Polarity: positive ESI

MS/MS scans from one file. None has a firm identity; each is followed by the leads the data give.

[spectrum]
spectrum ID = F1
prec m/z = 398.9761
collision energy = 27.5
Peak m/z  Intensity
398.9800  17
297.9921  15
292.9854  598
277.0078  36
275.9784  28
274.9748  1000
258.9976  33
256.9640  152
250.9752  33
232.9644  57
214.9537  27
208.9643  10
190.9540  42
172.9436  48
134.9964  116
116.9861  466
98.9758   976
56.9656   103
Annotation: Likely inorganic or metal-containing ion. Estimated probability 0.80.

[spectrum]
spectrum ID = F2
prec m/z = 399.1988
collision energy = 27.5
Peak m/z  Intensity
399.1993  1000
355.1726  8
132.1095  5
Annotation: The ion is C18H32NaO8+. Estimated probability 0.95.

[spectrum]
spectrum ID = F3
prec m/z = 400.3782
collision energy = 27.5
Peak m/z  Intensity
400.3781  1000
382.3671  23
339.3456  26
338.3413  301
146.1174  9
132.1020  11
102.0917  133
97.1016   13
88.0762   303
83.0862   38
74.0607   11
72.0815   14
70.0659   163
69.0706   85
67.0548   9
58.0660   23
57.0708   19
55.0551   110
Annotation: C24H50NO3+; most likely C24H49NO3 as [M+H]+. No structure assigned. Estimated probability 0.73.
Structure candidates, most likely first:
- CCCCCCCCC=CCCCCCCCCN(CCO)CCOCCO as [M+H]+: 0.34
- tris(2-hydroxyethyl)-[(Z)-octadec-9-enyl]azanium, CCCCCCCCC=CCCCCCCCC[N+](CCO)(CCO)CCO as [M]+: 0.04
- something else: 0.62

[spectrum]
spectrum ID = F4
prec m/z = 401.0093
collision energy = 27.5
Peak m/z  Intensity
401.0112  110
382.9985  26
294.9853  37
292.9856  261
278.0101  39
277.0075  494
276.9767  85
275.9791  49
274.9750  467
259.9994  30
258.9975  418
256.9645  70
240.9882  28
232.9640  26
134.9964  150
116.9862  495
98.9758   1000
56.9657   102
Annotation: Likely calcium adduct ion: CaC13H15NO9S+. Estimated probability 0.72.

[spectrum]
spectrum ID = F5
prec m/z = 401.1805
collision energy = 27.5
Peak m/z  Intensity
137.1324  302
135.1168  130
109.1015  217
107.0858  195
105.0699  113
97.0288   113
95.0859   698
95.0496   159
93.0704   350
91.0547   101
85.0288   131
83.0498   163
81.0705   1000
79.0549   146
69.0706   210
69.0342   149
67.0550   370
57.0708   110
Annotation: C19H29O9+; most likely C19H28O9 as [M+H]+. No structure assigned. Estimated probability 0.87.

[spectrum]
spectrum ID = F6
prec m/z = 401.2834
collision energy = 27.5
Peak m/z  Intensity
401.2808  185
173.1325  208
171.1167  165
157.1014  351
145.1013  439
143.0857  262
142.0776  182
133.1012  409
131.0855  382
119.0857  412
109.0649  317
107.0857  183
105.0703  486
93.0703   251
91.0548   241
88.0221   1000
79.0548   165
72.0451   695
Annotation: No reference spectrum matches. Formula: undetermined. Small ions: 145.1013 C11H13+, 119.0857 C9H11+, 105.0703 C8H9+.

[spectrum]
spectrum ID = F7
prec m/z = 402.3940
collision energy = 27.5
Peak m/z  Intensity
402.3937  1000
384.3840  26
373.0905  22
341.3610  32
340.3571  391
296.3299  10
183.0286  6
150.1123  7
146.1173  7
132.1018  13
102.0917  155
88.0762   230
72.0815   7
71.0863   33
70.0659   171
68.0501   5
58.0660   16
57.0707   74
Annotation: Tentatively 2-[2-(2-hydroxyethoxy)ethyl-octadecylamino]ethanol, CCCCCCCCCCCCCCCCCCN(CCO)CCOCCO or a related isomer (C24H51NO3, [M+H]+). Likely class: Organonitrogen compounds. Estimated probability 0.64.
Structure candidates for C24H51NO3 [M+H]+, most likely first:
- 2-[2-(2-hydroxyethoxy)ethyl-octadecylamino]ethanol, CCCCCCCCCCCCCCCCCCN(CCO)CCOCCO: 0.64
- something else: 0.36

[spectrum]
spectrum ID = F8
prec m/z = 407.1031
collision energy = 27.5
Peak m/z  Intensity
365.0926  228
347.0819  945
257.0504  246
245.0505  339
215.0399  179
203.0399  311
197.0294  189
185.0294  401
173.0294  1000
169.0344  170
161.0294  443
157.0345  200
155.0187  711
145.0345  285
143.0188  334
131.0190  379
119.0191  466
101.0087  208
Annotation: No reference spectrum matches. Formula: undetermined. Mass differences fit C2H2O to 365.0926, C2H4O2 to 347.0819, C6H10O5 to 245.0505.

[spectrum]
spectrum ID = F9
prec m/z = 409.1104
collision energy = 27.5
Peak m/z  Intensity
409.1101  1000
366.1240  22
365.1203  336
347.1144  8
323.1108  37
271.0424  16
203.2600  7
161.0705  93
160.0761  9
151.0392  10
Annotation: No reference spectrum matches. Formula: undetermined. Mass differences fit CO2 to 365.1203, C3H2O3 to 323.1108.

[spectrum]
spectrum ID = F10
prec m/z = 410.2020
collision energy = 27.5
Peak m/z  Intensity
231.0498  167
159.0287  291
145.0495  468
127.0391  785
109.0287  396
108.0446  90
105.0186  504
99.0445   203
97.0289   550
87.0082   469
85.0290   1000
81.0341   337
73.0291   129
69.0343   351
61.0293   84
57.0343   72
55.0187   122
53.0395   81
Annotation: C17H32NO10+; most likely C17H28O10 as [M+NH4]+. No structure assigned. Estimated probability 0.90.
Structure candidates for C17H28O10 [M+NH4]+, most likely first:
- CCCCCCCC(=O)OC1OC(COC(=O)CC(=O)O)C(O)C(O)C1O (in silico): 0.19
- something else: 0.81

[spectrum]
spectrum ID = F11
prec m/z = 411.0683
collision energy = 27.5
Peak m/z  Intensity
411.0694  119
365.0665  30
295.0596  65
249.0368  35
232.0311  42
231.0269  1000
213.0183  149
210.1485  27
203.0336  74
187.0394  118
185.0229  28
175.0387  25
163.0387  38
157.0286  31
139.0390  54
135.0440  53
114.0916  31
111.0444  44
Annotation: Ion formula probably C19H16NaO9+. Estimated probability 0.51.

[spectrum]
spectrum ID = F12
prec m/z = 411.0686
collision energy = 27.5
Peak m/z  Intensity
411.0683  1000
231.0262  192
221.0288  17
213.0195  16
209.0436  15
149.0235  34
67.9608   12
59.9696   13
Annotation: Ion formula probably C19H16NaO9+. Estimated probability 0.52.

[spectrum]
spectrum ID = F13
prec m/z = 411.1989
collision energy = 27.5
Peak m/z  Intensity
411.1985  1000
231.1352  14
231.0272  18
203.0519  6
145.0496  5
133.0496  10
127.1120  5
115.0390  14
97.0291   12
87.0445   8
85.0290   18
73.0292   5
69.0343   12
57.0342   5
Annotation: C19H32NaO8+; most likely C19H32O8 as [M+Na]+. No structure assigned. Estimated probability 0.71.
Structure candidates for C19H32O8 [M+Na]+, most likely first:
- 9,13-Dihydroxy-4-megastigmen-3-one 9-glucoside, CC(CCC1C(CO)=CC(=O)CC1(C)C)OC1OC(CO)C(O)C(O)C1O: 0.14
- Rehmaionoside C, CC(=O)C=CC1(O)C(C)(C)CCCC1(C)OC1OC(CO)C(O)C(O)C1O: 0.05
- something else: 0.81

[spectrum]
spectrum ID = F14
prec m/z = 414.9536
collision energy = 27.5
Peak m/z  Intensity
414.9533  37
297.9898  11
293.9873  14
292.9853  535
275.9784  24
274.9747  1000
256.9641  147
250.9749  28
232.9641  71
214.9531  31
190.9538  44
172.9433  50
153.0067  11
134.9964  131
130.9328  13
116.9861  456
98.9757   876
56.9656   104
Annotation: Likely inorganic or metal-containing ion. Estimated probability 0.80.

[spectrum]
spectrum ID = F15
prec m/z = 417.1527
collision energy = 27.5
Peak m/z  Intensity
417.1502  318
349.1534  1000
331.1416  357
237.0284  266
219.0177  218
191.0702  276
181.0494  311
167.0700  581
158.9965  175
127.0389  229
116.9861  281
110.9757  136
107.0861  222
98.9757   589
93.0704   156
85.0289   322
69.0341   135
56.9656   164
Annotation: Likely calcium adduct ion: CaC13H31NO11+. Estimated probability 0.59.

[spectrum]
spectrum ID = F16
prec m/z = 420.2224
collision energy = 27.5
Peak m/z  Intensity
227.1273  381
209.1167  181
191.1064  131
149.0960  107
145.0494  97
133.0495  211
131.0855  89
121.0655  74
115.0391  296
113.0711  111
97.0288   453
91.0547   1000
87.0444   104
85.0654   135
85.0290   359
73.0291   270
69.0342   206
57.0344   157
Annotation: C19H34NO9+; most likely C19H30O9 as [M+NH4]+. No structure assigned. Estimated probability 0.75.

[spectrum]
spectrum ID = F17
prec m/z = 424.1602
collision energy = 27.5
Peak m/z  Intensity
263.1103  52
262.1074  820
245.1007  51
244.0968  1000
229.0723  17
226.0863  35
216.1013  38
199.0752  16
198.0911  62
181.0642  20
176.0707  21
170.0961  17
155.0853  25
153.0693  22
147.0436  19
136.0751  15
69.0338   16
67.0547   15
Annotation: C20H26NO9+; most likely C20H25NO9 as [M+H]+. No structure assigned. Estimated probability 0.88.

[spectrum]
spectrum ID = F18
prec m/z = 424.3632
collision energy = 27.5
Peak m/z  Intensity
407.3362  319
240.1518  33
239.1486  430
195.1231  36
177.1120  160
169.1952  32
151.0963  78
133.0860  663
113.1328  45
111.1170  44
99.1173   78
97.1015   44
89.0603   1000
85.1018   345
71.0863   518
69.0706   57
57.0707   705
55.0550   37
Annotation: Tentatively Laureth-5, CCCCCCCCCCCCOCCOCCOCCOCCOCCO or a related isomer (C22H46O6, [M+NH4]+). Likely class: Organooxygen compounds. Estimated probability 0.69.
Structure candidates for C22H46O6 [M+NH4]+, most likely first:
- Laureth-5, CCCCCCCCCCCCOCCOCCOCCOCCOCCO: 0.69
- CCCCCC(C)CCCCCOCCOCCOCCOCCOCCO: 0.07
- CCCCCCCCC(C)CCOCCOCCOCCOCCOCCO: 0.06
- CCCCCCC(C)CCCCOCCOCCOCCOCCOCCO: 0.03
- something else: 0.15

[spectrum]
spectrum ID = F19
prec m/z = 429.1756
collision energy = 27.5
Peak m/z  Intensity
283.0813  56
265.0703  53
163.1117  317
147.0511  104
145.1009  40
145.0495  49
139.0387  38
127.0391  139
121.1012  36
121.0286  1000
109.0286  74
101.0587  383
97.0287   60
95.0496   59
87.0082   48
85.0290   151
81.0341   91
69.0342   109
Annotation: Ion formula probably C20H29O10+. Estimated probability 0.66.

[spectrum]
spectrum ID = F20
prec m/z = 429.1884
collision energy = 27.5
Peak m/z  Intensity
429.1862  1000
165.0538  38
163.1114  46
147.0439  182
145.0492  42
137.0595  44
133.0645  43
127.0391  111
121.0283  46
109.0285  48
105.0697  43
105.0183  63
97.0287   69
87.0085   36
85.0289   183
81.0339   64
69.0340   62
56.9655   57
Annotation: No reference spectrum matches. Formula: undetermined. Small ions: 127.0391 C6H7O3+, 97.0287 C5H5O2+, 85.0289 C4H5O2+.

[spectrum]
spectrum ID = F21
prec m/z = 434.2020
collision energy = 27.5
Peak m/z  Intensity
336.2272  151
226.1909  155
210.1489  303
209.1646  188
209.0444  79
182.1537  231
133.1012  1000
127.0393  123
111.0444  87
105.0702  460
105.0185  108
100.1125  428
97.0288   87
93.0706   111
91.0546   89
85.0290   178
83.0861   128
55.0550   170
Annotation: Ion formula probably C19H32NO10+. Estimated probability 0.88.

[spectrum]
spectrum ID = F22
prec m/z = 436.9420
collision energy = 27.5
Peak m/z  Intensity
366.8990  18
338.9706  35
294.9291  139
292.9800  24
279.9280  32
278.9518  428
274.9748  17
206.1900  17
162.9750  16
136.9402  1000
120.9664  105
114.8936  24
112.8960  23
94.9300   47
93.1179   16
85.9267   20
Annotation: Likely inorganic or metal-containing ion. Estimated probability 0.80.

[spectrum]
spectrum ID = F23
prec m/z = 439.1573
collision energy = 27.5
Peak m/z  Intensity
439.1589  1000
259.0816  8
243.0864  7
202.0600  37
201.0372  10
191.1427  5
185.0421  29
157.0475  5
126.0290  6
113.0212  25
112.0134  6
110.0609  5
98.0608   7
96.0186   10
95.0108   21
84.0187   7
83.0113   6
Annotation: Tentatively COc1cc(C=CCO)ccc1OC(CO)COC1OC(CO)C(O)C(O)C1O or a related isomer (C19H28O10, [M+Na]+). Estimated probability 0.51.
Structure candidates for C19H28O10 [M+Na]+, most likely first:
- COc1cc(C=CCO)ccc1OC(CO)COC1OC(CO)C(O)C(O)C1O: 0.40
- something else: 0.60

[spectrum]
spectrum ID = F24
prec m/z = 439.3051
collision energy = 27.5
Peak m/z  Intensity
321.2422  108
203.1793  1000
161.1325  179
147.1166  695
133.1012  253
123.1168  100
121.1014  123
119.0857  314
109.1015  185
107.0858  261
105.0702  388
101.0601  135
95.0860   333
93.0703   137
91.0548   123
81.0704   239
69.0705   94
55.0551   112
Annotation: C25H43O6+; most likely C25H42O6 as [M+H]+. No structure assigned. Likely class: Prenol lipids. Estimated probability 0.85.

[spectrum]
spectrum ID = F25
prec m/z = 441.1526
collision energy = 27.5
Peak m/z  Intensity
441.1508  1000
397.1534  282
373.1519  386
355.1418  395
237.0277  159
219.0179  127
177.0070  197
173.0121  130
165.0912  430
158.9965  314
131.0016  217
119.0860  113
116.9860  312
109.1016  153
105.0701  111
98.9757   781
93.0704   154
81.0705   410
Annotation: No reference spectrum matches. Formula: undetermined. Small ions: 165.0912 C10H13O2+, 109.1016 C8H13+, 93.0704 C7H9+.
